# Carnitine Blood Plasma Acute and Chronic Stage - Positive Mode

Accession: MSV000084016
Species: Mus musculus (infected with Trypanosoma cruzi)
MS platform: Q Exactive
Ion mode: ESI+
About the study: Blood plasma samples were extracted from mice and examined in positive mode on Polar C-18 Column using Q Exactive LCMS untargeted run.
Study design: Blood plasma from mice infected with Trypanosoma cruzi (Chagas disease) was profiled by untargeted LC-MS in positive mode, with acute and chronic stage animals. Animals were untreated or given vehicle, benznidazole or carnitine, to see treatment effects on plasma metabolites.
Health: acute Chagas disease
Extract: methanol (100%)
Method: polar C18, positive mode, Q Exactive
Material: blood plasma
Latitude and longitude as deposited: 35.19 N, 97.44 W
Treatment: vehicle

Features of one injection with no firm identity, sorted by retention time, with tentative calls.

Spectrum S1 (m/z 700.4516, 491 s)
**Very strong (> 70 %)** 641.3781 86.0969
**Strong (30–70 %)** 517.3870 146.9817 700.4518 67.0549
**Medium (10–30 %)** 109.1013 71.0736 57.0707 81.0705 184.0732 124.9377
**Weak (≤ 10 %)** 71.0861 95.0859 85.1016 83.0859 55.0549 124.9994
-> Probably PC 27:1;O, C35H68NO9P, as [M+Na]+. (p = 0.74).
Peak formulas, by exact mass: 700.4518 precursor; 641.3781 C32H59NaO9P+ (C3H9N lost); 517.3870 C30H54NaO5+; 146.9817 C2H5NaO4P+; 109.1013 C8H13+; 95.0859 C7H11+; 86.0969 C5H12N+; 85.1016 C6H13+; 83.0859 C6H11+; 81.0705 C6H9+; 71.0861 C5H11+; 67.0549 C5H7+; 57.0707 C4H9+; 55.0549 C4H7+

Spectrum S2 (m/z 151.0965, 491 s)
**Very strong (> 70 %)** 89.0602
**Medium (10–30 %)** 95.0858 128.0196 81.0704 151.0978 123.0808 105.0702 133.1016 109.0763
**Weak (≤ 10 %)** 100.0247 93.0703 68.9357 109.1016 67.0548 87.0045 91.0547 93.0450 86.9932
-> Low-mass fragments fit 109.0763 C6H9N2+, 93.0450 C5H5N2+, 89.0602 C4H9O2+. Ranked ion formulas (unconfirmed): C6H15O4+ (score 0.10, explains 23%).

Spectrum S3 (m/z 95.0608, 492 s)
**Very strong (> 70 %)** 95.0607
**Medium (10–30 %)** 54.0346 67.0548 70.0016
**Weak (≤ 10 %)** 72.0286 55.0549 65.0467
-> Best ion formula, uncertain: C5H7N2+.
